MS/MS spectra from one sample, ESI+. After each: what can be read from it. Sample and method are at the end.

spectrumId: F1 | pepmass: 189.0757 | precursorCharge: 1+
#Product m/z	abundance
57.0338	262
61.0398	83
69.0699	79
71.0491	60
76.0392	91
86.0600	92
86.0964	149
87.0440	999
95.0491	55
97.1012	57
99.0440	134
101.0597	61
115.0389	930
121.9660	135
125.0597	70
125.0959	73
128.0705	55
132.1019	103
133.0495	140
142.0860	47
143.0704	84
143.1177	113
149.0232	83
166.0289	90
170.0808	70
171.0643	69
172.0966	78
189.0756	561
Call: Losses from the precursor: C5H8O4 to 57.0338. Low-mass fragments fit 143.0704 C7H11O3+, 133.0495 C5H9O4+, 128.0705 C6H10NO2+, 125.0597 C7H9O2+, 115.0389 C5H7O3+, 101.0597 C5H9O2+, 99.0440 C5H7O2+, 95.0491 C6H7O+, 87.0440 C4H7O2+, 86.0600 C4H8NO+, 71.0491 C4H7O+, 69.0699 C5H9+, 57.0338 C3H5O+. RT 0.5 min.

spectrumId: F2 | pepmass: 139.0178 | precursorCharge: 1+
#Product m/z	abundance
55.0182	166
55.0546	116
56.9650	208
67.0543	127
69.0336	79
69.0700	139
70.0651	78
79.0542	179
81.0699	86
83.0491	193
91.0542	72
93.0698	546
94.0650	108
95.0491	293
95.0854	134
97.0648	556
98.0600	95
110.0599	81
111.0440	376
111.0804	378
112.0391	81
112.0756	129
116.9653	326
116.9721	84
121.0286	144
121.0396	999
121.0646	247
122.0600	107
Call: Low-mass fragments fit 55.0546 C4H7+. RT 0.6 min.

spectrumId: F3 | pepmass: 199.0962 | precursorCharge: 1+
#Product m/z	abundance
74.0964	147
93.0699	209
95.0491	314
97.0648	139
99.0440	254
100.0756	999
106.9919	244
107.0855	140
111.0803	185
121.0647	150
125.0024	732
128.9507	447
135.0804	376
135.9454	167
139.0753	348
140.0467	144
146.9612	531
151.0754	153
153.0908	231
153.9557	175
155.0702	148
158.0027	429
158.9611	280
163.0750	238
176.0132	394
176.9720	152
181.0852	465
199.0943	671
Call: Ion C10H15O4+, likely [M+H]+ of C10H14O4; structure open. RT 0.6 min.

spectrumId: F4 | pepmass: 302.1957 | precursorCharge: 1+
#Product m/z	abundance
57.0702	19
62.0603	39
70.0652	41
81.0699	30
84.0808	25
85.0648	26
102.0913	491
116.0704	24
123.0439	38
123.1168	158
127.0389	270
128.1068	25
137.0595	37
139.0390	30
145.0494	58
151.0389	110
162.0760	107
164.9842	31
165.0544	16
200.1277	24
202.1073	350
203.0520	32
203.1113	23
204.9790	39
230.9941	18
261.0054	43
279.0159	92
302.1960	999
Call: Ion C15H28NO5+, likely [M+H]+ of C15H27NO5; structure open. RT 0.6 min.
Structure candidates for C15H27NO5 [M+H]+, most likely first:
14% CC1(C)CC(OC(=O)CCC(=O)O)CC(C)(C)N1CCO
10% CC1(C)CC(O)CC(C)(C)N1CCOC(=O)CCC(=O)O
76% something else
Peak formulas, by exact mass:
62.0603 C2H8NO+
70.0652 C4H8N+
81.0699 C6H9+
84.0808 C5H10N+
85.0648 C5H9O+
102.0913 C5H12NO+
116.0704 C5H10NO2+ (loss of C10H18O3)
123.0439 C7H7O2+ (loss of C8H21NO3)
123.1168 C9H15+ (loss of C6H13NO5)
127.0389 C6H7O3+ (loss of C9H21NO2)
128.1068 C7H14NO+ (loss of C8H14O4)
137.0595 C8H9O2+ (loss of C7H19NO3)
139.0390 C7H7O3+ (loss of C8H21NO2)
145.0494 C6H9O4+ (loss of C9H19NO)
151.0389 C8H7O3+ (loss of C7H21NO2)
162.0760 C6H12NO4+ (loss of C9H16O)
200.1277 C10H18NO3+ (loss of C5H10O2)
202.1073 C9H16NO4+ (loss of C6H12O)
302.1960 C15H28NO5+ precursor

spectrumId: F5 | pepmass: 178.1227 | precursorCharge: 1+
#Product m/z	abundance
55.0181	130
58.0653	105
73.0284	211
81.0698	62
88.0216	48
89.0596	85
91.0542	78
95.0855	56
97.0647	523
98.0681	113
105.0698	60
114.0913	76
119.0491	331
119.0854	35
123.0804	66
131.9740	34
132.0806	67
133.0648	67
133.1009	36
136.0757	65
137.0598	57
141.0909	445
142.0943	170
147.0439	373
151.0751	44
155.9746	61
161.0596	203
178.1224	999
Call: Composition C11H16NO+; not identified further. RT 0.6 min.

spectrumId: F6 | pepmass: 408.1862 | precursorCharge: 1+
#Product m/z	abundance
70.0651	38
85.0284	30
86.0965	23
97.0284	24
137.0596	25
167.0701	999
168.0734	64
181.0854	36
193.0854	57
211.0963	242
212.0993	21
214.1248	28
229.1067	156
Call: [M+NH4]+ of C17H26O10; a weak lead is COc1cc(CC(O)CO)cc(OC)c1OC1OC(CO)C(O)C(O)C1O or something close to it. RT 0.6 min.
Structure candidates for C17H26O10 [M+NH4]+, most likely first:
53% COc1cc(CC(O)CO)cc(OC)c1OC1OC(CO)C(O)C(O)C1O
10% Todatriol glucoside, COc1cc(CC(O)COC2OC(CO)C(O)C(O)C2O)cc(O)c1OC
6% COc1cc(CC(O)COC2OC(CO)C(O)C(O)C2O)cc(OC)c1O
31% something else
Peak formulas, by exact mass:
167.0701 C9H11O3+
193.0854 C11H13O3+
211.0963 C11H15O4+ (loss of C6H15NO6)
229.1067 C11H17O5+ (loss of C6H13NO5)

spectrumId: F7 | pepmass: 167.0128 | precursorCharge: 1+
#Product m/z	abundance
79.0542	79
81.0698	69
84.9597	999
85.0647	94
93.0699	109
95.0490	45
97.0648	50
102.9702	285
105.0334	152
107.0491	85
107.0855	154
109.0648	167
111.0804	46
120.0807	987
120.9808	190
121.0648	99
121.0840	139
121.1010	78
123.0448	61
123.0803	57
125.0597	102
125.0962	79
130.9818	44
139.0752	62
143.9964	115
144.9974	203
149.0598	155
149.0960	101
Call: Likely inorganic or metal-containing ion. A better scan would help confirm this. RT 0.6 min.

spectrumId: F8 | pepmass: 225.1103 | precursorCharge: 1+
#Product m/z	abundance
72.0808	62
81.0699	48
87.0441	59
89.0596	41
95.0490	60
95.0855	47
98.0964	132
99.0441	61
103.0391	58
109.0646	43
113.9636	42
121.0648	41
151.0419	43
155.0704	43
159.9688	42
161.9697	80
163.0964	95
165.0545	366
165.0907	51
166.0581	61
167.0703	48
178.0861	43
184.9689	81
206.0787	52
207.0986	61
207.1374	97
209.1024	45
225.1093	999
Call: Losses from the precursor: H2O to 207.0986. Low-mass fragments fit 167.0703 C9H11O3+, 163.0964 C7H15O4+, 155.0704 C8H11O3+, 121.0648 C8H9O+, 109.0646 C7H9O+, 103.0391 C4H7O3+, 99.0441 C5H7O2+, 95.0855 C7H11+, 95.0490 C6H7O+, 89.0596 C4H9O2+, 87.0441 C4H7O2+, 81.0699 C6H9+, 72.0808 C4H10N+. RT 0.6 min.

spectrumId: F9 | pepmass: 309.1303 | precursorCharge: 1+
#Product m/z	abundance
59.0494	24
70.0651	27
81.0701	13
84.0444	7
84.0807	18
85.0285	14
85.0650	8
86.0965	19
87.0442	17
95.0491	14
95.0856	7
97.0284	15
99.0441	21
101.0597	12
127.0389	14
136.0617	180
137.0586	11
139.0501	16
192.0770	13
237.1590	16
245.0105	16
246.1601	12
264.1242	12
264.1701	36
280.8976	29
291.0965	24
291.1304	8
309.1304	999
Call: Best ion formula, uncertain: C12H17N6O4+. This ion alone may not settle the call. RT 0.6 min.
Peak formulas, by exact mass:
59.0494 C3H7O+
70.0651 C4H8N+
81.0701 C6H9+
84.0444 C4H6NO+
84.0807 C5H10N+
85.0285 C4H5O2+
85.0650 C5H9O+
86.0965 C5H12N+
87.0442 C4H7O2+
95.0491 C6H7O+
95.0856 C7H11+
97.0284 C5H5O2+
99.0441 C5H7O2+
101.0597 C5H9O2+
127.0389 C6H7O3+ (loss of C6H10N6O)
136.0617 C5H6N5+ (loss of C7H11NO4)
139.0501 C6H7N2O2+ (loss of C6H10N4O2)
192.0770 C9H10N3O2+ (loss of C3H7N3O2)
291.0965 C12H13N5O4+•
309.1304 C12H17N6O4+ precursor

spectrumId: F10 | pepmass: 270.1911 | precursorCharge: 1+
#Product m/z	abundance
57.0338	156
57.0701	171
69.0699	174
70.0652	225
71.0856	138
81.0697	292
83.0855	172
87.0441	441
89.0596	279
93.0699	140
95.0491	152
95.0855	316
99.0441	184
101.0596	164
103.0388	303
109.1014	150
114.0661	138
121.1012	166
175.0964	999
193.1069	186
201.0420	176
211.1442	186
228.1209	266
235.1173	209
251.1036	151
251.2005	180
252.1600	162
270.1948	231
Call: Best ion formula, uncertain: C11H28NO6+. A better scan would help confirm this. RT 0.6 min.
Peak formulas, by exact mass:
57.0338 C3H5O+
57.0701 C4H9+
69.0699 C5H9+
71.0856 C5H11+ (loss of C6H17NO6)
81.0697 C6H9+ (loss of C5H19NO6)
83.0855 C6H11+ (loss of C5H17NO6)
87.0441 C4H7O2+ (loss of C7H21NO4)
89.0596 C4H9O2+ (loss of C7H19NO4)
93.0699 C7H9+ (loss of C4H19NO6)
95.0491 C6H7O+ (loss of C5H21NO5)
95.0855 C7H11+ (loss of C4H17NO6)
99.0441 C5H7O2+ (loss of C6H21NO4)
101.0596 C5H9O2+ (loss of C6H19NO4)
103.0388 C4H7O3+ (loss of C7H21NO3)
109.1014 C8H13+ (loss of C3H15NO6)
121.1012 C9H13+ (loss of C2H15NO6)
175.0964 C8H15O4+ (loss of C3H13NO2)
193.1069 C8H17O5+ (loss of C3H11NO)

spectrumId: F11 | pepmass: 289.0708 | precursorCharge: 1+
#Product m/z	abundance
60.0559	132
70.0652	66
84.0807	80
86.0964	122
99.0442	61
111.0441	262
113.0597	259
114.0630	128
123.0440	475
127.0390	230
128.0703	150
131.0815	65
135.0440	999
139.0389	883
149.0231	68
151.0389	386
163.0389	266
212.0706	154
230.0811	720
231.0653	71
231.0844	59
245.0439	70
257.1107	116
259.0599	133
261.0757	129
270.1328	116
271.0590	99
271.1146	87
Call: Losses from the precursor: CO to 261.0757, CH2O to 259.0599. Low-mass fragments fit 139.0389 C7H7O3+, 131.0815 C5H11N2O2+, 128.0703 C6H10NO2+, 127.0390 C6H7O3+, 123.0440 C7H7O2+, 111.0441 C6H7O2+, 99.0442 C5H7O2+, 86.0964 C5H12N+, 84.0807 C5H10N+, 70.0652 C4H8N+. RT 0.6 min.

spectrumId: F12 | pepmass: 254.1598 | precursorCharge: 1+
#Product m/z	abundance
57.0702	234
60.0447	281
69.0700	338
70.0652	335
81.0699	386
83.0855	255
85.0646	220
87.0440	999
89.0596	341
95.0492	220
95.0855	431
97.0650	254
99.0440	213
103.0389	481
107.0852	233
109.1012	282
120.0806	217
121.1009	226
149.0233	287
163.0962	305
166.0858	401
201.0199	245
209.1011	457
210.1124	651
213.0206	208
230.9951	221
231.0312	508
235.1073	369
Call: Composition C10H24NO6+; not identified further. A better scan would help confirm this. RT 0.6 min.
Peak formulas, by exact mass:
57.0702 C4H9+ (loss of C6H15NO6)
69.0700 C5H9+ (loss of C5H15NO6)
81.0699 C6H9+ (loss of C4H15NO6)
83.0855 C6H11+ (loss of C4H13NO6)
85.0646 C5H9O+ (loss of C5H15NO5)
87.0440 C4H7O2+ (loss of C6H17NO4)
89.0596 C4H9O2+ (loss of C6H15NO4)
95.0492 C6H7O+ (loss of C4H17NO5)
95.0855 C7H11+ (loss of C3H13NO6)
97.0650 C6H9O+ (loss of C4H15NO5)
99.0440 C5H7O2+ (loss of C5H17NO4)
103.0389 C4H7O3+ (loss of C6H17NO3)
107.0852 C8H11+ (loss of C2H13NO6)
109.1012 C8H13+ (loss of C2H11NO6)
121.1009 C9H13+ (loss of CH11NO6)
163.0962 C7H15O4+ (loss of C3H9NO2)
166.0858 C9H12NO2+ (loss of CH12O4)
209.1011 C8H17O6+ (loss of C2H7N)

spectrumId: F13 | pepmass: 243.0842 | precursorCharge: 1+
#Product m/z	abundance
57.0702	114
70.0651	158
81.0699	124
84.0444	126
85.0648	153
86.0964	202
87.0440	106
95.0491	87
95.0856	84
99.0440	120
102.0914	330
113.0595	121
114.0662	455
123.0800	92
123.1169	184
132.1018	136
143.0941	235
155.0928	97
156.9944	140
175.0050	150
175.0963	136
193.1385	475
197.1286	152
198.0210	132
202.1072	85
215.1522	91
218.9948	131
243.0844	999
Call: Low-mass fragments fit 155.0928 C6H11N4O+, 123.0800 C8H11O+, 114.0662 C4H8N3O+, 113.0595 C6H9O2+, 99.0440 C5H7O2+, 87.0440 C4H7O2+, 85.0648 C5H9O+, 84.0444 C4H6NO+, 81.0699 C6H9+, 70.0651 C4H8N+, 57.0702 C4H9+. RT 0.6 min.

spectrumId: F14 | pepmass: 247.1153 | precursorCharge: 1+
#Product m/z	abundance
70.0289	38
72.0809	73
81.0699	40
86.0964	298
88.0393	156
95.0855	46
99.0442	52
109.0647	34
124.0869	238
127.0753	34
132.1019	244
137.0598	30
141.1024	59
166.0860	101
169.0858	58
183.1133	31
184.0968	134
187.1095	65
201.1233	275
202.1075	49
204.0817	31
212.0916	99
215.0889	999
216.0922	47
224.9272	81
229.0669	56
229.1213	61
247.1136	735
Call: Losses from the precursor: CH4O to 215.0889. Low-mass fragments fit 141.1024 C7H13N2O+, 124.0869 C6H10N3+, 88.0393 C3H6NO2+, 86.0964 C5H12N+, 72.0809 C4H10N+. RT 0.7 min.

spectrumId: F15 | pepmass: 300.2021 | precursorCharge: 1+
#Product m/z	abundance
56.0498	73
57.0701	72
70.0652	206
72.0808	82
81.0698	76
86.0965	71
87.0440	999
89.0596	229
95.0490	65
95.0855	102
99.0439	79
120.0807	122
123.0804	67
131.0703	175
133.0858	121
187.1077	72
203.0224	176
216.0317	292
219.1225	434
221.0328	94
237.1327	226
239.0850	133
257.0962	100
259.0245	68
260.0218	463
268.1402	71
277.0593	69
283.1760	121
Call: Composition C12H30NO7+; not identified further. A better scan would help confirm this. RT 0.7 min.
Peak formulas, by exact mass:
57.0701 C4H9+
81.0698 C6H9+
87.0440 C4H7O2+
89.0596 C4H9O2+
95.0490 C6H7O+
95.0855 C7H11+
99.0439 C5H7O2+
123.0804 C8H11O+ (loss of C4H19NO6)
131.0703 C6H11O3+ (loss of C6H19NO4)
133.0858 C6H13O3+ (loss of C6H17NO4)
219.1225 C10H19O5+ (loss of C2H11NO2)
237.1327 C10H21O6+ (loss of C2H9NO)

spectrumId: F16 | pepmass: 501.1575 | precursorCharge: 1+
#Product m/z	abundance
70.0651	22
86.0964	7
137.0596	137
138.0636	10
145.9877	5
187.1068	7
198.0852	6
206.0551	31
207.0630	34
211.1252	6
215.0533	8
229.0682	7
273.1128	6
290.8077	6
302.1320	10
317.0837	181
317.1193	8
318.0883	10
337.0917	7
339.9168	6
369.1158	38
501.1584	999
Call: Losses from the precursor: C5H8O4 to 369.1158. Low-mass fragments fit 137.0596 C8H9O2+, 70.0651 C4H8N+. RT 0.7 min.

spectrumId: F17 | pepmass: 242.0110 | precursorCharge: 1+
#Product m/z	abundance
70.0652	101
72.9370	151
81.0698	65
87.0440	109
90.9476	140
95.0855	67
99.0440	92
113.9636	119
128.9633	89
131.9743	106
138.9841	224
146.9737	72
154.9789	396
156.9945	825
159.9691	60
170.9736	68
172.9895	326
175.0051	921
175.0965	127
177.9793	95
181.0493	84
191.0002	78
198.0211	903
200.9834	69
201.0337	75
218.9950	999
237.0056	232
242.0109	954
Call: Likely iron adduct ion: FeC8H12NO4+. RT 0.7 min.

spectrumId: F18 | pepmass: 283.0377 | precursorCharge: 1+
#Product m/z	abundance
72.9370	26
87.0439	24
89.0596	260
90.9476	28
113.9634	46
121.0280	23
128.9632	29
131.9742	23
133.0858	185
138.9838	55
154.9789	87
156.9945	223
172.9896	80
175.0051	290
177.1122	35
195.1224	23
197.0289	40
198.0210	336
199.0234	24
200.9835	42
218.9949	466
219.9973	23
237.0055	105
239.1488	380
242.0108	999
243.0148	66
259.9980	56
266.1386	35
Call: Likely iron adduct ion: FeC10H15N2O4+. RT 0.7 min.

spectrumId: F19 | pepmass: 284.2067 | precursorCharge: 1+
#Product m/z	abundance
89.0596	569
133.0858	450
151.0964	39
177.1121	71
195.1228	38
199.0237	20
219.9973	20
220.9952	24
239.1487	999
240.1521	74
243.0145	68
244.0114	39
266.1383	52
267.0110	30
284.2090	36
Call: Tentatively 3,6,9,12,15-Pentaoxaheptadecan-1-ol, CCOCCOCCOCCOCCOCCO (C12H26O6, [M+NH4]+). Class: Organooxygen compounds. RT 0.7 min.
Structure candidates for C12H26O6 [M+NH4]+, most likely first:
54% 3,6,9,12,15-Pentaoxaheptadecan-1-ol, CCOCCOCCOCCOCCOCCO
46% something else
Peak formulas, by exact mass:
89.0596 C4H9O2+ (loss of C8H21NO4)
133.0858 C6H13O3+ (loss of C6H17NO3)
239.1487 C10H23O6+ (loss of C2H7N)
284.2090 C12H30NO6+ precursor

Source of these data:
Source given for the study: built environment
Instrument: Q Exactive
Sample: method: C18 positive ESI Q Exactive Plus; material: metal surface swab; surface location: microwave handle; setting: office building; extract: 50% ethanol
Project: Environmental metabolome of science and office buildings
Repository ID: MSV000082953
